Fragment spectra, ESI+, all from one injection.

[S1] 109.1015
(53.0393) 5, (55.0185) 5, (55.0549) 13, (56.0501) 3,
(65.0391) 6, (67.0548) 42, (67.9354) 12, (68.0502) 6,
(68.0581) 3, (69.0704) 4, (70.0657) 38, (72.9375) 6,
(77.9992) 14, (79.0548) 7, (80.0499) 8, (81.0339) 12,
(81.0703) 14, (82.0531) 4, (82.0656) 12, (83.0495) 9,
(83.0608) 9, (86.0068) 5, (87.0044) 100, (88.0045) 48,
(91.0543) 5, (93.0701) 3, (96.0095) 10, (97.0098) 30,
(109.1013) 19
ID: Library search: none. Formula: undetermined. Precursor loses C2H4 to 81.0703, C3H6 to 67.0548. Fragments with one fitting formula: 81.0703 C6H9+, 79.0548 C6H7+, 67.0548 C5H7+, 65.0391 C5H5+, 55.0549 C4H7+, 53.0393 C4H5+. Elutes at 0.2 min.

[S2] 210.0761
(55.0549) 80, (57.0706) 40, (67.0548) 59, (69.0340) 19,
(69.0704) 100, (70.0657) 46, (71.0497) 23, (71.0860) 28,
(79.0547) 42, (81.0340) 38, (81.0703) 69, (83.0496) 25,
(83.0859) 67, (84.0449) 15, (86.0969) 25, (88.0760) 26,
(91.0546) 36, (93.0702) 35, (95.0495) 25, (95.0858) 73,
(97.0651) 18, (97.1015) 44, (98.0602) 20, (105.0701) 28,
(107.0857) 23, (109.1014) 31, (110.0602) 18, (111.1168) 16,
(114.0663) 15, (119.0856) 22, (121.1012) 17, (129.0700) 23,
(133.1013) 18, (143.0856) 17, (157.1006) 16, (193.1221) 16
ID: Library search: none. Ranked ion formulas (unconfirmed): C10H12NO4+, score 0.88. Under C10H12NO4+: fragments: 119.0856 C9H11+, 110.0602 C6H8NO+, 107.0857 C8H11+, 105.0701 C8H9+, 98.0602 C5H8NO+, 97.0651 C6H9O+, 95.0858 C7H11+, 95.0495 C6H7O+, 93.0702 C7H9+, 91.0546 C7H7+, 84.0449 C4H6NO+, 83.0496 C5H7O+, 81.0703 C6H9+, 81.0340 C5H5O+, 79.0547 C6H7+, 71.0497 C4H7O+, 70.0657 C4H8N+, 69.0704 C5H9+, 69.0340 C4H5O+, 67.0548 C5H7+, 57.0706 C4H9+, 55.0549 C4H7+. Precursor loses C5H7NO3 to 81.0340. Elutes at 0.2 min.

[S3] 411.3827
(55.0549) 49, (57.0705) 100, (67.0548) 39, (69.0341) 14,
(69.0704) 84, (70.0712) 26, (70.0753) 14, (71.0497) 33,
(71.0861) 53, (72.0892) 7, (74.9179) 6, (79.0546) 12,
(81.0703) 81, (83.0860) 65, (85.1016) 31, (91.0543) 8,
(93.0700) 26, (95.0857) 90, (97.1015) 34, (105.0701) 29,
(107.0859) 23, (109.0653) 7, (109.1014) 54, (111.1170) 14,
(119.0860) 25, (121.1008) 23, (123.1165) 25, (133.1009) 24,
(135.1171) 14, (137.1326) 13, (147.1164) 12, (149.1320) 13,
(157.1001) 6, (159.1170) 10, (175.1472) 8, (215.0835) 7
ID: A weak lead: FA 26:1;O, C26H50O3, [M+H]+. Elutes at 0.2 min.
Peak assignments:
- m/z 55.0549 C4H7+
- m/z 57.0705 C4H9+
- m/z 67.0548 C5H7+
- m/z 69.0341 C4H5O+
- m/z 69.0704 C5H9+
- m/z 71.0497 C4H7O+
- m/z 71.0861 C5H11+
- m/z 79.0546 C6H7+
- m/z 81.0703 C6H9+
- m/z 83.0860 C6H11+
- m/z 85.1016 C6H13+
- m/z 91.0543 C7H7+
- m/z 93.0700 C7H9+
- m/z 95.0857 C7H11+
- m/z 97.1015 C7H13+
- m/z 105.0701 C8H9+
- m/z 107.0859 C8H11+
- m/z 109.0653 C7H9O+
- m/z 109.1014 C8H13+
- m/z 111.1170 C8H15+
- m/z 119.0860 C9H11+
- m/z 121.1008 C9H13+
- m/z 123.1165 C9H15+
- m/z 133.1009 C10H13+
- m/z 135.1171 C10H15+
- m/z 137.1326 C10H17+
- m/z 147.1164 C11H15+
- m/z 149.1320 C11H17+
- m/z 159.1170 C12H15+

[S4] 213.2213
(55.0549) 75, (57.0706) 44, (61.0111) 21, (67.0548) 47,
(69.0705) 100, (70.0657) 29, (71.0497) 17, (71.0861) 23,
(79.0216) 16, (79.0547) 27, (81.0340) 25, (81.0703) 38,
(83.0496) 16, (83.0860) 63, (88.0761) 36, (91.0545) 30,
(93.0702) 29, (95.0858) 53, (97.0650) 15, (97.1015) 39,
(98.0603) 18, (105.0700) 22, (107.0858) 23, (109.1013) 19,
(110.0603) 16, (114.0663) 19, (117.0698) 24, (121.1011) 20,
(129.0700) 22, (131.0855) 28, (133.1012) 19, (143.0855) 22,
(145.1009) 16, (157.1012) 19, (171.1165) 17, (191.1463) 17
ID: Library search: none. Formula: undetermined. Fragments with one fitting formula: 97.1015 C7H13+, 83.0860 C6H11+, 71.0861 C5H11+, 71.0497 C4H7O+, 69.0705 C5H9+, 57.0706 C4H9+, 55.0549 C4H7+. Elutes at 0.2 min.

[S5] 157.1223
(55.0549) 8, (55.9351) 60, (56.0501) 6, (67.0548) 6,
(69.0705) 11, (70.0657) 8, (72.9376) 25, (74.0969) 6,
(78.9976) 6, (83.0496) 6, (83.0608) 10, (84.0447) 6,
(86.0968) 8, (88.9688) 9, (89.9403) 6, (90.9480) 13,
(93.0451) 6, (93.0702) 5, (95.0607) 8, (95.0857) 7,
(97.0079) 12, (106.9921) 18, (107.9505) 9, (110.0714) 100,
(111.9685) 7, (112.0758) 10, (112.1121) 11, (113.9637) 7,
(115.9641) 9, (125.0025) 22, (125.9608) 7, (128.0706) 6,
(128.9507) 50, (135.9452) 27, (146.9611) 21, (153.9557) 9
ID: The ion is C9H17O2+. A better scan would help confirm this. Much of the strong signal is not assigned to this ion. Elutes at 0.2 min.

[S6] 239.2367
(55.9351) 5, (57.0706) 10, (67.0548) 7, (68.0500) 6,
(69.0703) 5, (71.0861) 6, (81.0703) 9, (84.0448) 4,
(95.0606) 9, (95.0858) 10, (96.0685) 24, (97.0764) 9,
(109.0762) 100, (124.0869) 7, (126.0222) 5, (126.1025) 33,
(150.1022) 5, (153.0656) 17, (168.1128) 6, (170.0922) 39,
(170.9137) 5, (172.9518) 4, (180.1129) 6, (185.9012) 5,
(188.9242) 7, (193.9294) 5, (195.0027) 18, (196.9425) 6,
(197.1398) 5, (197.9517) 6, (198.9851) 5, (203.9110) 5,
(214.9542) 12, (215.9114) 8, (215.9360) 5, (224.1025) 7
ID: The ion is C16H31O+. A better scan would help confirm this. Much of the strong signal is not assigned to this ion. Elutes at 0.2 min.

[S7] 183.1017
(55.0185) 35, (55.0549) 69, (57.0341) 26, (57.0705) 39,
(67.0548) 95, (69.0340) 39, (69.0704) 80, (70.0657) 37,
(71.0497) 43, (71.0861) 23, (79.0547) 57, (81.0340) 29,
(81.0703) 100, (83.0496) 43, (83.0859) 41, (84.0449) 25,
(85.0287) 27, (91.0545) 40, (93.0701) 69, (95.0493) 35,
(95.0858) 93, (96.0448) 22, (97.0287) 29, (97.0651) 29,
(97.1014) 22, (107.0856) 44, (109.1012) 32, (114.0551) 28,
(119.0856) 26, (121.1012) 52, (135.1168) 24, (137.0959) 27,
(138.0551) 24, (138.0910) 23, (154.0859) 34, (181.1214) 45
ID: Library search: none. Formula: undetermined. Precursor loses CH2O2 to 137.0959, CH2O2 + H2O to 119.0856, C2H2O3 to 109.1012, C3H2O3 to 97.1014. Fragments with one fitting formula: 135.1168 C10H15+, 121.1012 C9H13+, 119.0856 C9H11+, 114.0551 C5H8NO2+, 109.1012 C8H13+, 107.0856 C8H11+, 97.1014 C7H13+, 97.0651 C6H9O+, 97.0287 C5H5O2+, 95.0858 C7H11+, 95.0493 C6H7O+, 93.0701 C7H9+, 91.0545 C7H7+, 85.0287 C4H5O2+, 83.0859 C6H11+, 83.0496 C5H7O+, 81.0703 C6H9+, 81.0340 C5H5O+, 79.0547 C6H7+, 71.0861 C5H11+, 71.0497 C4H7O+, 69.0704 C5H9+, 69.0340 C4H5O+, 67.0548 C5H7+, 57.0705 C4H9+, 57.0341 C3H5O+, 55.0549 C4H7+, 55.0185 C3H3O+. Elutes at 0.2 min.

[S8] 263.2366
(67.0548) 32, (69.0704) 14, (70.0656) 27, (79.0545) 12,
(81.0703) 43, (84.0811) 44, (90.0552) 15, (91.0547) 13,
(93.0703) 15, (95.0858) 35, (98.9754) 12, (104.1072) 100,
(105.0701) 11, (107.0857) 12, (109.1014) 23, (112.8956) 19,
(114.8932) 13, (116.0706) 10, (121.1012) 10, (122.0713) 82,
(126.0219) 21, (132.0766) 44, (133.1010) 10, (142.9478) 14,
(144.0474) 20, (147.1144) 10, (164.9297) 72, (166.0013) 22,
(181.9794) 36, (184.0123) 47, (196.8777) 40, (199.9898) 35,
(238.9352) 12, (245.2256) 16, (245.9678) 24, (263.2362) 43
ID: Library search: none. Formula: undetermined. Fragments with one fitting formula: 133.1010 C10H13+, 121.1012 C9H13+, 109.1014 C8H13+, 107.0857 C8H11+, 105.0701 C8H9+, 95.0858 C7H11+, 93.0703 C7H9+, 91.0547 C7H7+, 81.0703 C6H9+, 79.0545 C6H7+, 69.0704 C5H9+, 67.0548 C5H7+. Elutes at 0.2 min.

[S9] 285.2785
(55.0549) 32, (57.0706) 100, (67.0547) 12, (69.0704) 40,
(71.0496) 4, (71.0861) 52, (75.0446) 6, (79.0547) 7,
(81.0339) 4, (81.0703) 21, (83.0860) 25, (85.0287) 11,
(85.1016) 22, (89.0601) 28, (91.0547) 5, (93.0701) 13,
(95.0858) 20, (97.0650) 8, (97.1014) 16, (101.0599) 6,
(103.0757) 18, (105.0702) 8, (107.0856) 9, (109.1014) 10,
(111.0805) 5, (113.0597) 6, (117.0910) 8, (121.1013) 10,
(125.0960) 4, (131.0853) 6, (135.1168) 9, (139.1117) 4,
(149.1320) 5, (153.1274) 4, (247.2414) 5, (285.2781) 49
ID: [M+H]+ of C18H36O2; a weak lead is stearic acid, CCCCCCCCCCCCCCCCCC(=O)O or something close to it. Elutes at 0.2 min.
Candidates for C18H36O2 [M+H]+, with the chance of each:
- stearic acid, CCCCCCCCCCCCCCCCCC(=O)O, p=0.51
- ethyl hexadecanoate, CCCCCCCCCCCCCCCC(=O)OCC, p=0.06
- something else, p=0.43
Peak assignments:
- m/z 55.0549 C4H7+
- m/z 57.0706 C4H9+
- m/z 67.0547 C5H7+
- m/z 69.0704 C5H9+
- m/z 71.0496 C4H7O+
- m/z 71.0861 C5H11+
- m/z 75.0446 C3H7O2+
- m/z 79.0547 C6H7+
- m/z 81.0703 C6H9+
- m/z 83.0860 C6H11+
- m/z 85.1016 C6H13+
- m/z 93.0701 C7H9+ (C11H28O2 lost)
- m/z 95.0858 C7H11+ (C11H26O2 lost)
- m/z 97.0650 C6H9O+ (C12H28O lost)
- m/z 97.1014 C7H13+ (C11H24O2 lost)
- m/z 101.0599 C5H9O2+ (C13H28 lost)
- m/z 103.0757 C5H11O2+ (C13H26 lost)
- m/z 107.0856 C8H11+ (C10H26O2 lost)
- m/z 109.1014 C8H13+ (C10H24O2 lost)
- m/z 111.0805 C7H11O+ (C11H26O lost)
- m/z 117.0910 C6H13O2+ (C12H24 lost)
- m/z 121.1013 C9H13+ (C9H24O2 lost)
- m/z 125.0960 C8H13O+ (C10H24O lost)
- m/z 135.1168 C10H15+ (C8H22O2 lost)
- m/z 149.1320 C11H17+ (C7H20O2 lost)
- m/z 153.1274 C10H17O+ (C8H20O lost)
- m/z 285.2781 precursor

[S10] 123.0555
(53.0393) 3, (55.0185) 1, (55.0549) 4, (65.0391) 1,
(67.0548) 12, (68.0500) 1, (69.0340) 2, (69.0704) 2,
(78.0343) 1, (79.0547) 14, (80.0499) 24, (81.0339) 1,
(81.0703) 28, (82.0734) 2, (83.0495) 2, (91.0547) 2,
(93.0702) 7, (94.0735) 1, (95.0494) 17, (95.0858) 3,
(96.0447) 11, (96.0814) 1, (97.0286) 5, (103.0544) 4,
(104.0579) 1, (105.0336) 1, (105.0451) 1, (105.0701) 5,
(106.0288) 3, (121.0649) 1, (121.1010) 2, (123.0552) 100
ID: The ion is C6H7N2O+. Elutes at 0.2 min.

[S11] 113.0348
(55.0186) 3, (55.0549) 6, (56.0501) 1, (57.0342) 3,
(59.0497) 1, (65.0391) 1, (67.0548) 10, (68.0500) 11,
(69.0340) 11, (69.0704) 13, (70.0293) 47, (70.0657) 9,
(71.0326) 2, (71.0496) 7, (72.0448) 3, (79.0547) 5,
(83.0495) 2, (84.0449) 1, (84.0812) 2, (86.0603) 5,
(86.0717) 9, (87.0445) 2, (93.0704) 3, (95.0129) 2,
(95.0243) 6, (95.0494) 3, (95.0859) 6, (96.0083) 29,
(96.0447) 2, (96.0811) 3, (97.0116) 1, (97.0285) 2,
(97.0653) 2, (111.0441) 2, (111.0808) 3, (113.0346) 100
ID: Likely Uracil, O=c1cc[nH]c(=O)[nH]1 (C4H4N2O2, [M+H]+). Elutes at 0.2 min.

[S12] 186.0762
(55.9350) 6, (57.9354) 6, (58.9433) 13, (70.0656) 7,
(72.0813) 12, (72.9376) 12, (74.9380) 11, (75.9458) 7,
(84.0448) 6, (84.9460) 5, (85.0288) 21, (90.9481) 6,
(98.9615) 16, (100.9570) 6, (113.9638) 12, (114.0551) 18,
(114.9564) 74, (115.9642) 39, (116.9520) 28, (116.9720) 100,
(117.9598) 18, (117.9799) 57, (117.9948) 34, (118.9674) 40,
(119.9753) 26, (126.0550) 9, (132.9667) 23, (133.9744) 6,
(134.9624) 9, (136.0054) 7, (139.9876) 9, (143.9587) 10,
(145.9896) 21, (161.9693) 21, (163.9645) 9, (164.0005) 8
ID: The ion is C8H12NO4+. A better scan would help confirm this. Much of the strong signal is not assigned to this ion. Elutes at 0.2 min.

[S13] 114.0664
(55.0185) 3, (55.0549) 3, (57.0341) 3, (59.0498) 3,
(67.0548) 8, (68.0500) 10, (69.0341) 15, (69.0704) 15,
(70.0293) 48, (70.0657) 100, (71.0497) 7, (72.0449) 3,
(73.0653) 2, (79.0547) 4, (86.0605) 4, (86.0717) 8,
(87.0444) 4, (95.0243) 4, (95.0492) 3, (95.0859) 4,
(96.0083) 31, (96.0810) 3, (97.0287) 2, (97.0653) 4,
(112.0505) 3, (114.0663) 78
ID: C4H8N3O+; most likely C4H7N3O as [M+H]+. No structure assigned. Elutes at 0.2 min.

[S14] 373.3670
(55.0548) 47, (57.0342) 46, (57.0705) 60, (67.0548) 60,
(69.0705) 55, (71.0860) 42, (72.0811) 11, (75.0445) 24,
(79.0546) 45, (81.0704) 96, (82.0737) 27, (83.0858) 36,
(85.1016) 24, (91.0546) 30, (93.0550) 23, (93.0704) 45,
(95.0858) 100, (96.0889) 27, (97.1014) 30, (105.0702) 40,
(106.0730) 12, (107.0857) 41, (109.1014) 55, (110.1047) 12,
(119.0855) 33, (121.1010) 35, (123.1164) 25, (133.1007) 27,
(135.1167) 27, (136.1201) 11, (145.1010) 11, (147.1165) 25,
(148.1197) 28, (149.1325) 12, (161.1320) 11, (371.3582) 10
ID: A weak lead: MG O-20:0, C23H48O3, [M+H]+. Elutes at 0.2 min.
Peak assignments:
- m/z 55.0548 C4H7+
- m/z 57.0342 C3H5O+
- m/z 57.0705 C4H9+
- m/z 67.0548 C5H7+
- m/z 69.0705 C5H9+
- m/z 71.0860 C5H11+
- m/z 75.0445 C3H7O2+
- m/z 79.0546 C6H7+
- m/z 81.0704 C6H9+
- m/z 83.0858 C6H11+
- m/z 85.1016 C6H13+
- m/z 93.0550 C3H9O3+
- m/z 93.0704 C7H9+
- m/z 95.0858 C7H11+
- m/z 97.1014 C7H13+
- m/z 107.0857 C8H11+
- m/z 109.1014 C8H13+
- m/z 121.1010 C9H13+
- m/z 123.1164 C9H15+
- m/z 135.1167 C10H15+
- m/z 149.1325 C11H17+

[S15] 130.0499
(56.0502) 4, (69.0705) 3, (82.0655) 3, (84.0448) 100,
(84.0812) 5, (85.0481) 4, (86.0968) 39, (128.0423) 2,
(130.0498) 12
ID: [M+H]+ of C5H7NO3; probably Pyroglutamic acid, O=C1CCC(C(=O)O)N1 or a near isomer. Elutes at 0.2 min.
Candidates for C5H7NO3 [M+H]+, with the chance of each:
- Pyroglutamic acid, O=C1CCC(C(=O)O)N1, p=0.39
- 4-hydroxy-2,3-dihydro-1H-pyrrole-2-carboxylic acid, O=C(O)C1CC(O)=CN1, p=0.03
- something else, p=0.58
Peak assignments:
- m/z 56.0502 C3H6N+ (C2H2O3 lost)
- m/z 84.0448 C4H6NO+ (CH2O2 lost)
- m/z 130.0498 precursor

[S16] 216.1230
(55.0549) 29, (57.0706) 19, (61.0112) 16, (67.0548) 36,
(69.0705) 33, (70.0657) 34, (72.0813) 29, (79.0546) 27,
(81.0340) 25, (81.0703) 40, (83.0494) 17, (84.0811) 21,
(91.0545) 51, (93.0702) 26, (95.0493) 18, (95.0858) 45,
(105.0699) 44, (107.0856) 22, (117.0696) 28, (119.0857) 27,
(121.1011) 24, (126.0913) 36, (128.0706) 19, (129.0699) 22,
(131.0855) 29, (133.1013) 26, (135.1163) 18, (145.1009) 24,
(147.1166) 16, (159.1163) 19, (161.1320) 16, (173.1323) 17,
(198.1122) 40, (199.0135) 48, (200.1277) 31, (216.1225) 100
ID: Ion formula probably C10H18NO4+. Elutes at 0.1 min.
Peak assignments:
- m/z 55.0549 C4H7+ (C6H11NO4 lost)
- m/z 57.0706 C4H9+ (C6H9NO4 lost)
- m/z 67.0548 C5H7+ (C5H11NO4 lost)
- m/z 69.0705 C5H9+ (C5H9NO4 lost)
- m/z 70.0657 C4H8N+ (C6H10O4 lost)
- m/z 72.0813 C4H10N+ (C6H8O4 lost)
- m/z 79.0546 C6H7+ (C4H11NO4 lost)
- m/z 81.0340 C5H5O+ (C5H13NO3 lost)
- m/z 81.0703 C6H9+ (C4H9NO4 lost)
- m/z 83.0494 C5H7O+ (C5H11NO3 lost)
- m/z 84.0811 C5H10N+ (C5H8O4 lost)
- m/z 91.0545 C7H7+ (C3H11NO4 lost)
- m/z 93.0702 C7H9+ (C3H9NO4 lost)
- m/z 95.0493 C6H7O+ (C4H11NO3 lost)
- m/z 95.0858 C7H11+ (C3H7NO4 lost)
- m/z 105.0699 C8H9+ (C2H9NO4 lost)
- m/z 107.0856 C8H11+ (C2H7NO4 lost)
- m/z 117.0696 C9H9+ (CH9NO4 lost)
- m/z 119.0857 C9H11+ (CH7NO4 lost)
- m/z 121.1011 C9H13+ (CH5NO4 lost)
- m/z 126.0913 C7H12NO+ (C3H6O3 lost)
- m/z 128.0706 C6H10NO2+ (C4H8O2 lost)
- m/z 198.1122 C10H16NO3+ (H2O lost)
- m/z 216.1225 precursor

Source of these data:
Organism: Mus musculus
MS platform: Q Exactive Plus
Study design: Mice infected with Trypanosoma cruzi were treated with carnitine, benznidazole or vehicle, and compared with uninfected mice. Liver and oesophagus metabolomes were profiled at day 17 after infection to test how carnitine supplementation alters infection-induced metabolic changes.
Method: C8 column, positive mode, Q Exactive Plus
Treatment: infected, vehicle (water)
Strain: C3H/HeJ
Time: 17 days after infection
Health: acute Chagas disease
Material: oesophagus
Dataset: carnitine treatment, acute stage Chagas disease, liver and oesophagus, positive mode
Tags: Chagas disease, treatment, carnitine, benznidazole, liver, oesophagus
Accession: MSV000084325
